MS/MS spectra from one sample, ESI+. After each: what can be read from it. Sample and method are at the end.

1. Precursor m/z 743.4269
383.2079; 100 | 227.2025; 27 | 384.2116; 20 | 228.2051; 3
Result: [2M+Na]+ of C18H32O7, probably Tributyl citrate, CCCCOC(=O)CC(O)(CC(=O)OCCCC)C(=O)OCCCC. Class: Carboxylic acids and derivatives. Another ion of the same compound would help confirm this. Confidence 0.74. Observed at 7.5 min.
Assigned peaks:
  227.2025: C14H27O2+

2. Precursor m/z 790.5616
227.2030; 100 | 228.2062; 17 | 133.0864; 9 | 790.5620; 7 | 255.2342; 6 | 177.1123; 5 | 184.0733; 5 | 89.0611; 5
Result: Likely CCCCCCCCCCCC(=O)OCCOCCOCCOCCOCCOCCOCCOCCOCCOCCOCCOCCOCCO or a close isomer (C38H76O15, [M+NH4]+). Confidence 0.73. Observed at 7.5 min.
Chance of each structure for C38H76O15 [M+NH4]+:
  CCCCCCCCCCCC(=O)OCCOCCOCCOCCOCCOCCOCCOCCOCCOCCOCCOCCOCCO: 73%
  none of these: 27%
Assigned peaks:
  790.5620: C38H80NO15+ precursor
  255.2342: C16H31O2+
  227.2030: C14H27O2+
  177.1123: C8H17O4+
  89.0611: C4H9O2+

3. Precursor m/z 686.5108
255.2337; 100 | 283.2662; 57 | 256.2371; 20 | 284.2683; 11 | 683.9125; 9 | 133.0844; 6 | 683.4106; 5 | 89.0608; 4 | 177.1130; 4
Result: Candidate ion formulas, none certain: C40H68N3O6+, score 0.20. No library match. Observed at 8.2 min.

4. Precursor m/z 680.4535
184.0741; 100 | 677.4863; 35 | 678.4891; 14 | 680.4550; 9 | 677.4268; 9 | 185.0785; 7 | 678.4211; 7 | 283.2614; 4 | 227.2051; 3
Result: C34H67NO10P+; most likely C34H66NO10P as [M+H]+. No structure assigned. Confidence 0.75. Observed at 8.3 min.
Assigned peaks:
  680.4550: C34H67NO10P+ precursor
  184.0741: C5H15NO4P+

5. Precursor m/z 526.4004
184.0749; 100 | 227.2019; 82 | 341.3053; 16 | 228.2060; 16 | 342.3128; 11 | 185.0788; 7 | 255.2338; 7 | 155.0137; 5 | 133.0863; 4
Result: Candidate ion formulas, none certain: C32H52N3O3+, score 0.15. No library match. Observed at 7.5 min.

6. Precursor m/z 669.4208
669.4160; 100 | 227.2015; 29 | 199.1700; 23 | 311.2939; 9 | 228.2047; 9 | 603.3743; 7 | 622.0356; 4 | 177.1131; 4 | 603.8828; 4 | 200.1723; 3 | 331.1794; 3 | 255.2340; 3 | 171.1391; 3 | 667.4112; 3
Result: Candidate ion formulas, none certain: C36H61O11+, score 0.35. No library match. Observed at 9.2 min.

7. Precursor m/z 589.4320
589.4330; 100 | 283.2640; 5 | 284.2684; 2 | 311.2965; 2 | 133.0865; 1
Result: Tentatively CCCCCCCCCCCCCCOCCOCCOCCOCCOCCOCCOCCOCCO or a related isomer (C30H62O9, [M+Na]+). Another ion of the same compound would help confirm this. Confidence 0.51. Observed at 8.5 min.
Assigned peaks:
  589.4330: C30H62NaO9+ precursor
  311.2965: C20H39O2+
  283.2640: C18H35O2+

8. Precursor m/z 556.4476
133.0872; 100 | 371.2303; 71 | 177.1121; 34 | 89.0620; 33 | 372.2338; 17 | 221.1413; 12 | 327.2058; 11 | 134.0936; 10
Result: Tentatively Octaethylene glycol monododecyl ether, CCCCCCCCCCCCOCCOCCOCCOCCOCCOCCOCCOCCO or a related isomer (C28H58O9, [M+NH4]+). Class: Organooxygen compounds. Confidence 0.52. Observed at 7.8 min.
Chance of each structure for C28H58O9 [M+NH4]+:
  Octaethylene glycol monododecyl ether, CCCCCCCCCCCCOCCOCCOCCOCCOCCOCCOCCOCCO: 52%
  CCCCCCCCCCC(C)OCCOCCOCCOCCOCCOCCOCCOCCO (in silico): 4%
  CCCCCCCCCC(CC)OCCOCCOCCOCCOCCOCCOCCOCCO (in silico): 3%
  none of these: 41%
Assigned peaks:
  371.2303: C16H35O9+ loss of C12H27N
  327.2058: C14H31O8+
  177.1121: C8H17O4+

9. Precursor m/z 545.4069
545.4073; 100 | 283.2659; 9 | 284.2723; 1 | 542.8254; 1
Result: C28H58NaO8+; most likely C28H58O8 as [M+Na]+. No structure assigned. Another ion of the same compound would help confirm this. Confidence 0.85. Observed at 8.5 min.
Assigned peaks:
  545.4073: C28H58NaO8+ precursor
  283.2659: C18H35O2+

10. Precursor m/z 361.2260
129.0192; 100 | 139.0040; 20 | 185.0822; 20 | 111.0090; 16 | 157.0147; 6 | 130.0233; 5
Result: [M+H]+ of C18H32O7, probably Tributyl citrate, CCCCOC(=O)CC(O)(CC(=O)OCCCC)C(=O)OCCCC. Confidence 0.80. Observed at 7.5 min.
Chance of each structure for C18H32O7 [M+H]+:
  Tributyl citrate, CCCCOC(=O)CC(O)(CC(=O)OCCCC)C(=O)OCCCC: 80%
  dibutyl 2-(1-butylperoxyethenyl)-2-hydroxybutanedioate, C=C(OOCCCC)C(O)(CC(=O)OCCCC)C(=O)OCCCC: 5%
  tris(2-methylpropyl) 2-hydroxypropane-1,2,3-tricarboxylate, CC(C)COC(=O)CC(O)(CC(=O)OCC(C)C)C(=O)OCC(C)C: 4%
  none of these: 11%
Assigned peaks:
  185.0822: C9H13O4+ loss of C9H20O3
  157.0147: C6H5O5+
  129.0192: C5H5O4+
  111.0090: C5H3O3+

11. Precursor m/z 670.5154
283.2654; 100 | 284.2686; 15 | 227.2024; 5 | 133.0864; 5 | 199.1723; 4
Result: Likely CCCCCCCCCCCCCCCC(=O)OCCOCCOCCOCCOCCOCCOCCOCCOCCO or a close isomer (C34H68O11, [M+NH4]+). Confidence 0.70. Observed at 8.9 min.
Chance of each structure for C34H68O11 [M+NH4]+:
  CCCCCCCCCCCCCCCC(=O)OCCOCCOCCOCCOCCOCCOCCOCCOCCO: 70%
  none of these: 30%
Assigned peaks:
  283.2654: C18H35O2+
  227.2024: C14H27O2+

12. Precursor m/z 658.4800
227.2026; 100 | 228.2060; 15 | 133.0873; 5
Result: Likely CCCCCCCCCCCC(=O)OCCOCCOCCOCCOCCOCCOCCOCCOCCOCCO or a close isomer (C32H64O12, [M+NH4]+). Confidence 0.75. Observed at 7.5 min.
Chance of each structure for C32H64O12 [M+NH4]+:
  CCCCCCCCCCCC(=O)OCCOCCOCCOCCOCCOCCOCCOCCOCCOCCO: 75%
  none of these: 25%
Assigned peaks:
  227.2026: C14H27O2+

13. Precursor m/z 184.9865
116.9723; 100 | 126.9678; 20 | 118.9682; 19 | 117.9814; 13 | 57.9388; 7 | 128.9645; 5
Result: Reads as inorganic or metal-containing ion. Confidence 0.80. Observed at 11.5 min.

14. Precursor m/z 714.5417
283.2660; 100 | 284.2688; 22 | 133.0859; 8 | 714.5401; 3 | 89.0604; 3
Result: Likely CCCCCCCCCCCCCCCC(=O)OCCOCCOCCOCCOCCOCCOCCOCCOCCOCCO or a close isomer (C36H72O12, [M+NH4]+). Confidence 0.74. Observed at 8.8 min.
Chance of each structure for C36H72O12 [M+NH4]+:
  CCCCCCCCCCCCCCCC(=O)OCCOCCOCCOCCOCCOCCOCCOCCOCCOCCO: 74%
  none of these: 26%
Assigned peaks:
  714.5401: C36H76NO12+ precursor
  283.2660: C18H35O2+

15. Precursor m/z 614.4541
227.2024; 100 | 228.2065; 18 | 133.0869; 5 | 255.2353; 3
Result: Likely CCCCCCCCCCCC(=O)OCCOCCOCCOCCOCCOCCOCCOCCOCCO or a close isomer (C30H60O11, [M+NH4]+). Confidence 0.71. Observed at 7.5 min.
Chance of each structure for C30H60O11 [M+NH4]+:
  CCCCCCCCCCCC(=O)OCCOCCOCCOCCOCCOCCOCCOCCOCCO: 71%
  none of these: 29%
Assigned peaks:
  227.2024: C14H27O2+

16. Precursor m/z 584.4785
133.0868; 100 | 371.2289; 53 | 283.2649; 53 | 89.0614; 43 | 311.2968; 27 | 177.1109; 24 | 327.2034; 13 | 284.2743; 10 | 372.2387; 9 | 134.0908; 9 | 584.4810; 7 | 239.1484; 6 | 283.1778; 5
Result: Tentatively CCCCCCCCCCCCCCOCCOCCOCCOCCOCCOCCOCCOCCO or a related isomer (C30H62O9, [M+NH4]+). This scan alone may not settle the call. Confidence 0.53. Observed at 8.5 min.
Chance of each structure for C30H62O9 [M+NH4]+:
  CCCCCCCCCCCCCCOCCOCCOCCOCCOCCOCCOCCOCCO: 53%
  none of these: 47%
Assigned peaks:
  584.4810: C30H66NO9+ precursor
  371.2289: C16H35O9+
  327.2034: C14H31O8+
  311.2968: C20H39O2+
  283.2649: C18H35O2+
  283.1778: C12H27O7+
  239.1484: C10H23O6+
  89.0614: C4H9O2+

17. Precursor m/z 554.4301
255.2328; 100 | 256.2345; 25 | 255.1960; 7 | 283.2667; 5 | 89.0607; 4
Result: Likely CCCCCCCCCCCCCC(=O)OCCOCCOCCOCCOCCOCCOCCO or a close isomer (C28H56O9, [M+NH4]+). Class: Fatty Acyls. Confidence 0.73. Observed at 8.2 min.
Chance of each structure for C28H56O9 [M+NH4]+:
  CCCCCCCCCCCCCC(=O)OCCOCCOCCOCCOCCOCCOCCO: 73%
  none of these: 27%
Assigned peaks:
  283.2667: C18H35O2+
  255.2328: C16H31O2+
  255.1960: C15H27O3+
  89.0607: C4H9O2+

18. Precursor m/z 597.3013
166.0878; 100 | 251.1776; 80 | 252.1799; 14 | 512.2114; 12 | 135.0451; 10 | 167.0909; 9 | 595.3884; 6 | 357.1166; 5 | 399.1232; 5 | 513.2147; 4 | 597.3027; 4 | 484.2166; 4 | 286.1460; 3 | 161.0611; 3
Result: C36H41N2O6+; most likely C36H40N2O6 as [M+H]+. No structure assigned. Confidence 0.89. Observed at 7.6 min.
Chance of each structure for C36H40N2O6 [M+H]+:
  O=C(C1C(C=CC=Cc2ccc3c(c2)OCO3)C(C=Cc2ccc3c(c2)OCO3)C1C(=O)N1CCCCC1)N1CCCCC1: 30%
  none of these: 70%
Assigned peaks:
  597.3027: C36H41N2O6+ precursor
  512.2114: C31H30NO6+ loss of C5H11N
  399.1232: C25H19O5+ loss of C11H22N2O
  357.1166: C23H17O4+
  251.1776: C14H23N2O2+
  166.0878: C9H12NO2+
  135.0451: C8H7O2+

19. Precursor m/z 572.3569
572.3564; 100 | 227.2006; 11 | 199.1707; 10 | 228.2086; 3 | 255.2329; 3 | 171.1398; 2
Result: Candidate ion formulas, none certain: C33H50NO7+, score 0.18. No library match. Observed at 9.6 min.

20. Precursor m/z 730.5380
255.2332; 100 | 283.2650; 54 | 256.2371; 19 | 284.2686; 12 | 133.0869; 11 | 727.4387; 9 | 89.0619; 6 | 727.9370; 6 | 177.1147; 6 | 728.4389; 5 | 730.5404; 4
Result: Tentatively CCCCCCCCCCCCCC(=O)OCCOCCOCCOCCOCCOCCOCCOCCOCCOCCOCCO or a related isomer (C36H72O13, [M+NH4]+). Confidence 0.67. Observed at 8.2 min.
Chance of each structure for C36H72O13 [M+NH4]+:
  CCCCCCCCCCCCCC(=O)OCCOCCOCCOCCOCCOCCOCCOCCOCCOCCOCCO: 67%
  none of these: 33%
Assigned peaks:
  730.5404: C36H76NO13+ precursor
  283.2650: C18H35O2+
  255.2332: C16H31O2+

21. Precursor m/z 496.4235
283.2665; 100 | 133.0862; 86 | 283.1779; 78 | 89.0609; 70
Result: Best ion formula, uncertain: C26H58NO7+. Confidence 0.78. Observed at 8.5 min.
Assigned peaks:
  283.1779: C12H27O7+

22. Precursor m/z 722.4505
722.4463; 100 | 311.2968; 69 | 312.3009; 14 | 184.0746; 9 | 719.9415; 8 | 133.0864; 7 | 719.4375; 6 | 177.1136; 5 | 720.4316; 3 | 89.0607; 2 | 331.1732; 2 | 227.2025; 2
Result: Candidate ion formulas, none certain: C39H64NO11+, score 0.22; C36H68NO11S+, score 0.10. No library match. Observed at 8.7 min.

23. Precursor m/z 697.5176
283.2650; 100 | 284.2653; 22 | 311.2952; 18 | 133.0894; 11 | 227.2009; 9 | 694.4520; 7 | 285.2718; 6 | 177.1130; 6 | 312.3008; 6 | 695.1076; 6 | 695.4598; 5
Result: Tentatively CCCCCCCCCCCCCCCC(=O)OCCOCCOCCOCCOCCOCCOCCOCCOCCOCCO or a related isomer (C36H72O12, [M+H]+). Confidence 0.61. Observed at 8.9 min.
Chance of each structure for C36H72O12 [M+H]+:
  CCCCCCCCCCCCCCCC(=O)OCCOCCOCCOCCOCCOCCOCCOCCOCCOCCO: 61%
  none of these: 39%
Assigned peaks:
  311.2952: C20H39O2+
  283.2650: C18H35O2+
  227.2009: C14H27O2+
  177.1130: C8H17O4+

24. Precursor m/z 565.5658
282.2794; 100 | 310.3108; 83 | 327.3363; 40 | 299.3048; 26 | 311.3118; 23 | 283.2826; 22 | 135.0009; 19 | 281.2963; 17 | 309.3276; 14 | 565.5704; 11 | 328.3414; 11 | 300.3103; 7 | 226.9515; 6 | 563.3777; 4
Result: Tentatively N-[2-(hexadecanoylamino)ethyl]octadecanamide, CCCCCCCCCCCCCCCCCC(=O)NCCNC(=O)CCCCCCCCCCCCCCC or a related isomer (C36H72N2O2, [M+H]+). Class: Fatty Acyls. Confidence 0.64. Observed at 13.1 min.
Chance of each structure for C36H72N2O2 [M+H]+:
  N-[2-(hexadecanoylamino)ethyl]octadecanamide, CCCCCCCCCCCCCCCCCC(=O)NCCNC(=O)CCCCCCCCCCCCCCC: 64%
  none of these: 36%
Assigned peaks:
  565.5704: C36H73N2O2+ precursor
  327.3363: C20H43N2O+
  310.3108: C20H40NO+
  309.3276: C20H41N2+
  299.3048: C18H39N2O+
  282.2794: C18H36NO+
  281.2963: C18H37N2+

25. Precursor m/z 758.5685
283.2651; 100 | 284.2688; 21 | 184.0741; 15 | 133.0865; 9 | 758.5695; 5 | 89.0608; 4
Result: Likely CCCCCCCCCCCCCCCC(=O)OCCOCCOCCOCCOCCOCCOCCOCCOCCOCCOCCO or a close isomer (C38H76O13, [M+NH4]+). Confidence 0.71. Observed at 8.8 min.
Chance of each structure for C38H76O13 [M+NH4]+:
  CCCCCCCCCCCCCCCC(=O)OCCOCCOCCOCCOCCOCCOCCOCCOCCOCCOCCO: 71%
  none of these: 29%
Assigned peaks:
  758.5695: C38H80NO13+ precursor
  283.2651: C18H35O2+

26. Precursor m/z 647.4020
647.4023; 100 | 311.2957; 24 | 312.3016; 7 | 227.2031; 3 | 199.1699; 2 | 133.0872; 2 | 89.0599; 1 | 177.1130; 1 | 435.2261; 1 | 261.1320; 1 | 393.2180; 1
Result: Low-mass fragments fit 89.0599 C4H9O2+. Candidate ion formulas, none certain: C33H59O12+, score 0.35. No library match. Observed at 9.1 min.

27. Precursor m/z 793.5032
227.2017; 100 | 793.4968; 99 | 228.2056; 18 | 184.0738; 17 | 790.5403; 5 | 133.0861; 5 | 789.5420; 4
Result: Best ion formula, uncertain: C42H75NaO10P+. Another ion of the same compound would help confirm this. Confidence 0.88. Observed at 9.5 min.
Assigned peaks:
  793.4968: C42H75NaO10P+ precursor
  227.2017: C14H27O2+

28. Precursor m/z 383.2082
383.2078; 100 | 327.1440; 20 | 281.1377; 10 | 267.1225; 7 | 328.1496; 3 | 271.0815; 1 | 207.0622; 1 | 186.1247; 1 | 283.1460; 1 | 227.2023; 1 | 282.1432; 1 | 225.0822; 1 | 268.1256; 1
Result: [M+Na]+ of C18H32O7, probably Tributyl citrate, CCCCOC(=O)CC(O)(CC(=O)OCCCC)C(=O)OCCCC. Class: Carboxylic acids and derivatives. Confidence 0.85. Observed at 7.5 min.
Chance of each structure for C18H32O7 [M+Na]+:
  Tributyl citrate, CCCCOC(=O)CC(O)(CC(=O)OCCCC)C(=O)OCCCC: 85%
  tris(2-methylpropyl) 2-hydroxypropane-1,2,3-tricarboxylate, CC(C)COC(=O)CC(O)(CC(=O)OCC(C)C)C(=O)OCC(C)C: 6%
  none of these: 9%
Assigned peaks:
  383.2078: C18H32NaO7+ precursor
  327.1440: C14H24NaO7+ loss of C4H8
  271.0815: C10H16NaO7+ loss of C8H16
  267.1225: C12H20NaO5+ loss of C6H12O2
  227.2023: C14H27O2+ loss of C4H5NaO5
  207.0622: C9H12NaO4+ loss of C9H20O3

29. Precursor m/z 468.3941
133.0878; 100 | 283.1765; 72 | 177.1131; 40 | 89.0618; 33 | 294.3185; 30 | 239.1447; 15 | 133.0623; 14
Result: C24H54NO7+; most likely C24H50O7 as [M+NH4]+. No structure assigned. Class: Organooxygen compounds. Confidence 0.75. Observed at 7.8 min.
Chance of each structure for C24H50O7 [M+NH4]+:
  Hexaethylene glycol monododecyl ether, CCCCCCCCCCCCOCCOCCOCCOCCOCCOCCO: 14%
  CCCCCCCCCCC(C)OCCOCCOCCOCCOCCOCCO (in silico): 10%
  CC(C)CC(C)CC(CC(C)C)OCCOCCOCCOCCOCCOCCO: 5%
  none of these: 71%
Assigned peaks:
  283.1765: C12H27O7+ loss of C12H27N

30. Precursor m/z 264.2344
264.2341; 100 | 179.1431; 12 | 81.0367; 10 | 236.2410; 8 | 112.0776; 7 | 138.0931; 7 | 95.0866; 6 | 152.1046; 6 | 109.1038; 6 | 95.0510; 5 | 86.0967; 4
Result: A weak lead: FA 12:2 amide of piperidine, C17H29NO, [M+H]+. Confidence 0.63. Observed at 7.9 min.
Assigned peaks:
  264.2341: C17H30NO+ precursor
  179.1431: C12H19O+ loss of C5H11N
  138.0931: C8H12NO+ loss of C9H18
  112.0776: C6H10NO+ loss of C11H20
  95.0866: C7H11+ loss of C10H19NO
  95.0510: C6H7O+ loss of C11H23N
  86.0967: C5H12N+ loss of C12H18O

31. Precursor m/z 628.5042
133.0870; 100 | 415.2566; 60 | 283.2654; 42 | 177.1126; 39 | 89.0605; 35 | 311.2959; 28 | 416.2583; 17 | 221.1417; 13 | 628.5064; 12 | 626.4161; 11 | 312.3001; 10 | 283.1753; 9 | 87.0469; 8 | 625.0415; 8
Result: C32H70NO10+; most likely C32H66O10 as [M+NH4]+. No structure assigned. Confidence 0.72. Observed at 8.5 min.
Chance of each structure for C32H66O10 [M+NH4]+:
  CCCCCCCCCCCCCCOCCOCCOCCOCCOCCOCCOCCOCCOCCO: 28%
  CCCCCCCCCCCCC(C)OCCOCCOCCOCCOCCOCCOCCOCCOCCO (in silico): 7%
  none of these: 65%
Assigned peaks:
  628.5064: C32H70NO10+ precursor
  415.2566: C18H39O10+
  311.2959: C20H39O2+
  283.2654: C18H35O2+
  283.1753: C12H27O7+
  177.1126: C8H17O4+
  89.0605: C4H9O2+

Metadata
Source given for the study: food metagenome
Mass spectrometer: maXis
Extract: ethanol
Method: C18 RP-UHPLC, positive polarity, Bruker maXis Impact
Title: GFOP - Food - Plate5 meat
Keywords: Global FoodOmics, food, metabolome, meat, raw, microbiome
Repository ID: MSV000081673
